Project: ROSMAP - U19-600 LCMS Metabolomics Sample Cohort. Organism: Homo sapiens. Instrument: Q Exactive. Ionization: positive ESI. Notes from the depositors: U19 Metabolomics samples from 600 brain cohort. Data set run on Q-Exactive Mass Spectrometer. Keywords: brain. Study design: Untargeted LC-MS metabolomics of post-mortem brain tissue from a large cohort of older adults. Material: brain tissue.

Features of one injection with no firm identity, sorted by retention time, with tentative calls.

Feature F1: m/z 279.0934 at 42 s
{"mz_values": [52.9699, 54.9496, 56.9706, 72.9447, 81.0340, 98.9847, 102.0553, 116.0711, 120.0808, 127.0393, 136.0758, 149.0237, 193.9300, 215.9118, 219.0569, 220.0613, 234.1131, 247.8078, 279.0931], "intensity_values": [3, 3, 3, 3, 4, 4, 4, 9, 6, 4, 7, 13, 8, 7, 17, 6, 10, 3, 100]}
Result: Low-mass fragments fit 136.0758 C8H10NO+, 120.0808 C8H10N+.

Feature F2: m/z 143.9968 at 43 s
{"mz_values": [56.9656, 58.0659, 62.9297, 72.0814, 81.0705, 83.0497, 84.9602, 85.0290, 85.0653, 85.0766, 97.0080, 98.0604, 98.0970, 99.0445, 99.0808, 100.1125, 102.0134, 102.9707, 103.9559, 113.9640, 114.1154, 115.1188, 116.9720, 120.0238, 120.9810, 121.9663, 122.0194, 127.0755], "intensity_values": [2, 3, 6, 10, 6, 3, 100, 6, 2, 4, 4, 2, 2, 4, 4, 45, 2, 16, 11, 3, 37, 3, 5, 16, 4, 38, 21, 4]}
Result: Reads as inorganic or metal-containing ion. This scan alone may not settle the call. (p = 0.78)

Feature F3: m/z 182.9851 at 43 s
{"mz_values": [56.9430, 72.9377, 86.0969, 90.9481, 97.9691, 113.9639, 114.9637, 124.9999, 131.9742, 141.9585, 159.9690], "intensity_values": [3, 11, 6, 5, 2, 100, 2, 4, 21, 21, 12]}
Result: Reads as inorganic or metal-containing ion. (p = 0.80)

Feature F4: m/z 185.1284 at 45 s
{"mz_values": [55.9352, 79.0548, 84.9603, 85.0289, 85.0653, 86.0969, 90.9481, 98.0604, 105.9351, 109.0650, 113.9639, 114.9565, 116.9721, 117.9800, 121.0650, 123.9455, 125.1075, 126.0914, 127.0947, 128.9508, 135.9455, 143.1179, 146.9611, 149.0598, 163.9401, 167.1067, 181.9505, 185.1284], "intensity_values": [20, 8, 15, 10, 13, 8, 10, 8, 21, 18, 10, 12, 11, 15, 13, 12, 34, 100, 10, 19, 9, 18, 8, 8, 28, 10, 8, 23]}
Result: Likely formula C9H16N2O2 ([M+H]+, ion C9H17N2O2+). (p = 0.89).
Ranked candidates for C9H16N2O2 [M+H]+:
N-[3-(2-oxopyrrolidin-1-yl)propyl]acetamide, CC(=O)NCCCN1CCCC1=O: 0.24
N-(4-acetamidobutyl)prop-2-enamide, C=CC(=O)NCCCCNC(C)=O (in silico): 0.05
not listed: 0.71
Peak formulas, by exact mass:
185.1284: C9H17N2O2+ precursor
143.1179: C7H15N2O+ (loss of C2H2O)
126.0914: C7H12NO+ (loss of C2H5NO)
125.1075: C7H13N2+ (loss of C2H4O2)
121.0650: C8H9O+ (loss of CH8N2O)
109.0650: C7H9O+ (loss of C2H8N2O)
98.0604: C5H8NO+ (loss of C4H9NO)
86.0969: C5H12N+ (loss of C4H5NO2)
85.0653: C5H9O+
85.0289: C4H5O2+
79.0548: C6H7+

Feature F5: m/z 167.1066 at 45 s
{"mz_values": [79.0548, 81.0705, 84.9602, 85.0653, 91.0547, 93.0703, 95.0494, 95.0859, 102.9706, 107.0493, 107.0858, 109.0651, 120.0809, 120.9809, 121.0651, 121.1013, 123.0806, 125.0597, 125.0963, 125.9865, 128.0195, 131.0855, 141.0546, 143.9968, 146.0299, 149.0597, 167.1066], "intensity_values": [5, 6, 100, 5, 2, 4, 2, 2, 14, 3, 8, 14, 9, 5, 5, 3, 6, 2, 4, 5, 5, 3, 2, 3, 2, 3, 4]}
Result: Likely formula C10H14O2 ([M+H]+, ion C10H15O2+). Much of the strong signal is not assigned to this ion.

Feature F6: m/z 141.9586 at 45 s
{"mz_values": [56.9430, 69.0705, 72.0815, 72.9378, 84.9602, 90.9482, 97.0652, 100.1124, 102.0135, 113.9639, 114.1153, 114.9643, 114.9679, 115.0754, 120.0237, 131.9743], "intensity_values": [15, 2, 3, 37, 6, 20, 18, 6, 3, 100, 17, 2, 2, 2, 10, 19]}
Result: Reads as inorganic or metal-containing ion. (p = 0.80)

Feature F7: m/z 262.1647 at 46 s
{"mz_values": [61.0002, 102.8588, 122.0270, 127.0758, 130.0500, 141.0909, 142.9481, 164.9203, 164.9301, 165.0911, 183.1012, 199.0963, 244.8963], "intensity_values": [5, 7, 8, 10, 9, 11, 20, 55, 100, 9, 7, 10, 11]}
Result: Tentative composition C12H24NO5+. This scan alone may not settle the call. Much of the strong signal is not assigned to this ion.

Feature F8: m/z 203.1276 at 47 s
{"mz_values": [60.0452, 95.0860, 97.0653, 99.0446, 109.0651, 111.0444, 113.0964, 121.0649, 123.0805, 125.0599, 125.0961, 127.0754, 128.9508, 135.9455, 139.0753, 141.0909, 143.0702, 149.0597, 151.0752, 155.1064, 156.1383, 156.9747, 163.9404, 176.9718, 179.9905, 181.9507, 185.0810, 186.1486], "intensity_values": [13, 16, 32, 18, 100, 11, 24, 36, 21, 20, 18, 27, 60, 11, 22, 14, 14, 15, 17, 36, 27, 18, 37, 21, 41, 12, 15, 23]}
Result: Likely formula C10H18O4 ([M+H]+, ion C10H19O4+). (p = 0.87).
Peak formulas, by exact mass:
155.1064: C9H15O2+ (loss of CH4O2)
151.0752: C9H11O2+ (loss of CH8O2)
143.0702: C7H11O3+ (loss of C3H8O)
141.0909: C8H13O2+ (loss of C2H6O2)
139.0753: C8H11O2+ (loss of C2H8O2)
127.0754: C7H11O2+ (loss of C3H8O2)
125.0961: C8H13O+ (loss of C2H6O3)
125.0599: C7H9O2+ (loss of C3H10O2)
123.0805: C8H11O+ (loss of C2H8O3)
121.0649: C8H9O+ (loss of C2H10O3)
113.0964: C7H13O+ (loss of C3H6O3)
111.0444: C6H7O2+ (loss of C4H12O2)
109.0651: C7H9O+ (loss of C3H10O3)
99.0446: C5H7O2+
97.0653: C6H9O+
95.0860: C7H11+
